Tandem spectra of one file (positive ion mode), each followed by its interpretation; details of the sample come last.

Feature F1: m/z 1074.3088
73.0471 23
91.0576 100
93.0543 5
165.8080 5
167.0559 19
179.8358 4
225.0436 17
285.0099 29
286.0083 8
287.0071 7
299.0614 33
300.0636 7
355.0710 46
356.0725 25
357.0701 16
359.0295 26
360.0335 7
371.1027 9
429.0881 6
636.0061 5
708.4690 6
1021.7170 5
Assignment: Reads as siloxane background ion. Elutes at 4.9 min.

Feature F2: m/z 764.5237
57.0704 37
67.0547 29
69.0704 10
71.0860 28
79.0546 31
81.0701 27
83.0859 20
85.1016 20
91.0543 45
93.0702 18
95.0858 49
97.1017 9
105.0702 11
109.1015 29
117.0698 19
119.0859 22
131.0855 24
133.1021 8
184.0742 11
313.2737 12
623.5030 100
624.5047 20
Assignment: Composition C43H75NO8P+; not identified further. Class: Glycerophospholipids. Elutes at 5.0 min.
Peaks: 57.0704 C4H9+; 67.0547 C5H7+; 69.0704 C5H9+; 71.0860 C5H11+; 79.0546 C6H7+; 81.0701 C6H9+; 83.0859 C6H11+; 85.1016 C6H13+; 91.0543 C7H7+; 93.0702 C7H9+; 95.0858 C7H11+; 97.1017 C7H13+; 105.0702 C8H9+; 109.1015 C8H13+; 117.0698 C9H9+; 119.0859 C9H11+; 131.0855 C10H11+; 133.1021 C10H13+; 184.0742 C5H15NO4P+; 313.2737 C19H37O3+

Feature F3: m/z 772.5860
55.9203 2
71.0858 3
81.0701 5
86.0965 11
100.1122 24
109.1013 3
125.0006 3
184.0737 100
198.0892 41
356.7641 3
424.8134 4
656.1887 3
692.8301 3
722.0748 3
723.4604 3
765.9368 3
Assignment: Tentative composition C43H83NO8P+. Class: Glycerophospholipids. Elutes at 4.4 min.
Peaks: 81.0701 C6H9+; 86.0965 C5H12N+; 100.1122 C6H14N+; 184.0737 C5H15NO4P+; 198.0892 C6H17NO4P+

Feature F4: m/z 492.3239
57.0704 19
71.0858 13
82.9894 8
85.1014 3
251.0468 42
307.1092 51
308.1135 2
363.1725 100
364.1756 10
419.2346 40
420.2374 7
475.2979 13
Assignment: [M+NH4]+ of C28H43O4P; best candidate, uncertain: bis(2,4-ditert-butylphenyl) hydrogen phosphate, CC(C)(C)c1ccc(OP(=O)(O)Oc2ccc(C(C)(C)C)cc2C(C)(C)C)c(C(C)(C)C)c1. Elutes at 3.8 min.
Structure candidates for C28H43O4P [M+NH4]+, most likely first: bis(2,4-ditert-butylphenyl) hydrogen phosphate, CC(C)(C)c1ccc(OP(=O)(O)Oc2ccc(C(C)(C)C)cc2C(C)(C)C)c(C(C)(C)C)c1: 0.64; bis(2,6-ditert-butylphenyl) hydrogen phosphate, CC(C)(C)c1cccc(C(C)(C)C)c1OP(=O)(O)Oc1c(C(C)(C)C)cccc1C(C)(C)C: 0.04; bis(3,5-ditert-butylphenyl) hydrogen phosphate, CC(C)(C)c1cc(OP(=O)(O)Oc2cc(C(C)(C)C)cc(C(C)(C)C)c2)cc(C(C)(C)C)c1: 0.03; something else: 0.29
Peaks: 57.0704 C4H9+; 71.0858 C5H11+; 82.9894 H4O3P+; 251.0468 C12H12O4P+; 307.1092 C16H20O4P+; 363.1725 C20H28O4P+; 419.2346 C24H36O4P+ (loss of C4H11N); 475.2979 C28H44O4P+ (loss of NH3)

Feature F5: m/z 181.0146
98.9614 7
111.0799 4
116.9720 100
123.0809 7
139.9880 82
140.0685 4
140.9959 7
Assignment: Reads as inorganic or metal-containing ion. Elutes at 4.5 min.

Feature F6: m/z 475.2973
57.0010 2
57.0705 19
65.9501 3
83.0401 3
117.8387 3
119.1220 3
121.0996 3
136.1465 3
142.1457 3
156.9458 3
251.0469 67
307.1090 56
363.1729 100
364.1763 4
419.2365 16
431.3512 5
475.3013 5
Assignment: [M+H]+ of C28H43O4P; best candidate, uncertain: bis(2,4-ditert-butylphenyl) hydrogen phosphate, CC(C)(C)c1ccc(OP(=O)(O)Oc2ccc(C(C)(C)C)cc2C(C)(C)C)c(C(C)(C)C)c1. Class: Organic phosphoric acids and derivatives. Elutes at 3.5 min.
Structure candidates for C28H43O4P [M+H]+, most likely first: bis(2,4-ditert-butylphenyl) hydrogen phosphate, CC(C)(C)c1ccc(OP(=O)(O)Oc2ccc(C(C)(C)C)cc2C(C)(C)C)c(C(C)(C)C)c1: 0.58; something else: 0.42
Peaks: 57.0705 C4H9+; 251.0469 C12H12O4P+; 307.1090 C16H20O4P+; 363.1729 C20H28O4P+; 419.2365 C24H36O4P+ (loss of C4H8); 475.3013 precursor

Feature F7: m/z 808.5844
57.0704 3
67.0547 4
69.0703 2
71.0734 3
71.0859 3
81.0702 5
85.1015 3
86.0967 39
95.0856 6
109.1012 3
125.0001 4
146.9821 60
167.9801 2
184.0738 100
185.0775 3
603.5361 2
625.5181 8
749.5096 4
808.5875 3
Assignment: Tentative composition C44H84NNaO8P+. Elutes at 4.9 min.
Peaks: 81.0702 C6H9+; 86.0967 C5H12N+; 95.0856 C7H11+; 146.9821 C2H5NaO4P+; 808.5875 precursor

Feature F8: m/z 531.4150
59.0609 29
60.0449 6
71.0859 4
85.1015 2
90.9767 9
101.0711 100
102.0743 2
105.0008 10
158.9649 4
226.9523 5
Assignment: Candidate ion formulas, none certain: C32H55N2O4+ 0.30. Elutes at 3.4 min.

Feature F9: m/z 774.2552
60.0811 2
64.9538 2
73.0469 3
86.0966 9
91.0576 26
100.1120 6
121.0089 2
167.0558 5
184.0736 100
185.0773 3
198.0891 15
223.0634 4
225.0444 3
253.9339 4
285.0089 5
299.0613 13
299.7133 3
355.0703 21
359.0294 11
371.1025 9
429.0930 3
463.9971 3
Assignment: Reads as siloxane background ion. Elutes at 4.1 min.

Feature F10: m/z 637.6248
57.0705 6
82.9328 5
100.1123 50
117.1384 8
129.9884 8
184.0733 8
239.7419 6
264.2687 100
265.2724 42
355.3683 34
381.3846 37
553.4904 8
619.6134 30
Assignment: Neutral losses: H2O to 619.6134. Elutes at 3.9 min.

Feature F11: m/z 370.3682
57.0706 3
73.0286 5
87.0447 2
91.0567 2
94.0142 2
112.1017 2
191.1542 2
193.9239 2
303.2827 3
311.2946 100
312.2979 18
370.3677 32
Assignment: Likely Choline stearate, CCCCCCCCCCCCCCCCCC(=O)OCC[N+](C)(C)C or a close isomer (C23H48NO2, [M]+). Class: Organonitrogen compounds. Elutes at 3.9 min.
Structure candidates for C23H48NO2 [M]+, most likely first: Choline stearate, CCCCCCCCCCCCCCCCCC(=O)OCC[N+](C)(C)C: 0.78; something else: 0.22
Peaks: 73.0286 C3H5O2+; 311.2946 C20H39O2+ (loss of C3H9N); 370.3677 precursor

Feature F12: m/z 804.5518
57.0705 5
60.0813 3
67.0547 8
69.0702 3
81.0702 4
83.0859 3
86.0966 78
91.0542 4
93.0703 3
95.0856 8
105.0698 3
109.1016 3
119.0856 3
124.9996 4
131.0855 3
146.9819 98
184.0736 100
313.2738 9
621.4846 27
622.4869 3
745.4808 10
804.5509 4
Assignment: Tentative composition C44H80NNaO8P+. Class: Glycerophospholipids. Elutes at 4.2 min.
Peaks: 57.0705 C4H9+; 67.0547 C5H7+; 81.0702 C6H9+; 86.0966 C5H12N+; 95.0856 C7H11+; 146.9819 C2H5NaO4P+; 313.2738 C19H37O3+; 745.4808 C41H71NaO8P+ (loss of C3H9N); 804.5509 precursor

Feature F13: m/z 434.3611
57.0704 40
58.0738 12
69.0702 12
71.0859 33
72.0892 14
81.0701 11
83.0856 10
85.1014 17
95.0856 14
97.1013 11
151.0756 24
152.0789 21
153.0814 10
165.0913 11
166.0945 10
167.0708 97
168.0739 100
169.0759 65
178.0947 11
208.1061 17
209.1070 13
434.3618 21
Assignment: Unknown. Elutes at 3.4 min.

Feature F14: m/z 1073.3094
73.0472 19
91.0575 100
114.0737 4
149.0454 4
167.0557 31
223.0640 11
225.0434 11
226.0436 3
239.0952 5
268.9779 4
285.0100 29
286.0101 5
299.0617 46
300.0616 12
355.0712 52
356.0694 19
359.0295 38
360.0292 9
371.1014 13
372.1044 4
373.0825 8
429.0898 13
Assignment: Reads as siloxane background ion. Elutes at 5.1 min.

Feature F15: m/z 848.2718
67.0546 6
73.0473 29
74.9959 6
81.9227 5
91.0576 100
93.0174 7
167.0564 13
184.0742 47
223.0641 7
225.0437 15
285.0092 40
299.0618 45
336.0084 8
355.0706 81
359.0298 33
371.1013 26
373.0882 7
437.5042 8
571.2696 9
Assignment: Reads as siloxane background ion. Elutes at 5.0 min.

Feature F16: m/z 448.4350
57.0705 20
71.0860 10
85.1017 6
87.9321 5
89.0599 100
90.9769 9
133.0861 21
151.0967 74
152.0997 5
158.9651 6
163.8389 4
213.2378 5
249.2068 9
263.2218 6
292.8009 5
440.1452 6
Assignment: Likely formula C26H54O4 ([M+NH4]+, ion C26H58NO4+). Class: Organooxygen compounds. Elutes at 3.5 min.
Structure candidates for C26H54O4 [M+NH4]+, most likely first: 2-[2-(2-icosoxyethoxy)ethoxy]ethanol, CCCCCCCCCCCCCCCCCCCCOCCOCCOCCO: 0.49; 1-[2-[2-(2-decoxyethoxy)ethoxy]ethoxy]decane, CCCCCCCCCCOCCOCCOCCOCCCCCCCCCC: 0.07; CC(C)CCCC(C)CCOCCOCCOCCOCCC(C)CCCC(C)C: 0.05; CC(C)CCCC(C)CCCC(C)CCCC(C)CCOCCOCCOCCO: 0.05; something else: 0.34
Peaks: 57.0705 C4H9+; 71.0860 C5H11+; 85.1017 C6H13+; 151.0967 C6H15O4+; 249.2068 C13H29O4+; 263.2218 C14H31O4+

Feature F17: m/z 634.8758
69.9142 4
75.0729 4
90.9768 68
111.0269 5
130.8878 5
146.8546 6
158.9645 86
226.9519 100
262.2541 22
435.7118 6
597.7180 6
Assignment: Reads as inorganic or metal-containing ion. Elutes at 4.4 min.

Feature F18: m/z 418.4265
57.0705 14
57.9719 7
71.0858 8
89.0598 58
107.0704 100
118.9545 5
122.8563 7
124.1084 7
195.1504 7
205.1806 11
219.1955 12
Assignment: Tentative composition C25H56NO3+. Elutes at 3.8 min.
Peaks: 57.0705 C4H9+; 71.0858 C5H11+; 107.0704 C4H11O3+; 205.1806 C11H25O3+; 219.1955 C12H27O3+

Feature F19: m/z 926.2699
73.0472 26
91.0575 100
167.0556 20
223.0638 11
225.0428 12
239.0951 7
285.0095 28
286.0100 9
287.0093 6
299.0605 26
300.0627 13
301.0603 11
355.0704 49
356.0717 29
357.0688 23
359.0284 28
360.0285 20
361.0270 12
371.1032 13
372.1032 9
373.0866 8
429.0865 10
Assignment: Reads as siloxane background ion. Elutes at 3.7 min.

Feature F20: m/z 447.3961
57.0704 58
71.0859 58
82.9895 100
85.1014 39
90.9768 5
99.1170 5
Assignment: Likely formula C26H55O3P ([M+H]+, ion C26H56O3P+). Elutes at 3.9 min.
Structure candidates for C26H55O3P [M+H]+, most likely first: ditridecyl hydrogen phosphite, CCCCCCCCCCCCCOP(O)OCCCCCCCCCCCCC: 0.30; bis(11-methyldodecyl) hydrogen phosphite, CC(C)CCCCCCCCCCOP(O)OCCCCCCCCCCC(C)C: 0.07; octyl bis(3,5,5-trimethylhexyl) phosphite, CCCCCCCCOP(OCCC(C)CC(C)(C)C)OCCC(C)CC(C)(C)C: 0.04; decyl dioctyl phosphite, CCCCCCCCCCOP(OCCCCCCCC)OCCCCCCCC: 0.04; CC(C)CCCCCCCOP(OCCCCCC(C)C)OCCCCCC(C)C (in silico): 0.03; something else: 0.52
Peaks: 57.0704 C4H9+; 71.0859 C5H11+; 82.9895 H4O3P+; 85.1014 C6H13+; 99.1170 C7H15+

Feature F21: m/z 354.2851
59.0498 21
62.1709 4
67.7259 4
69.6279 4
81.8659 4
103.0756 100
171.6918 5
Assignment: [M+NH4]+ of C17H36O6; best candidate, uncertain: CCCCOCCOCCOCOCCOCCOCCCC. A better scan would help confirm this. Elutes at 4.0 min.
Structure candidates for C17H36O6 [M+NH4]+, most likely first: CCCCOCCOCCOCOCCOCCOCCCC: 0.56; something else: 0.44
Peaks: 59.0498 C3H7O+; 103.0756 C5H11O2+

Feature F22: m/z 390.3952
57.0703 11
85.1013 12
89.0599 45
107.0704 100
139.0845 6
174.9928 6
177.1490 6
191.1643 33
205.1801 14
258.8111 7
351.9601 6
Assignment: Tentative composition C23H52NO3+. Elutes at 3.4 min.
Structure candidates for C23H48O3 [M+NH4]+, most likely first: 2-(2-nonadecoxyethoxy)ethanol, CCCCCCCCCCCCCCCCCCCOCCOCCO: 0.27; 1-[2-(2-hexoxyethoxy)ethoxy]tridecane, CCCCCCCCCCCCCOCCOCCOCCCCCC: 0.07; something else: 0.66
Peaks: 57.0703 C4H9+; 85.1013 C6H13+; 107.0704 C4H11O3+; 177.1490 C9H21O3+; 191.1643 C10H23O3+; 205.1801 C11H25O3+
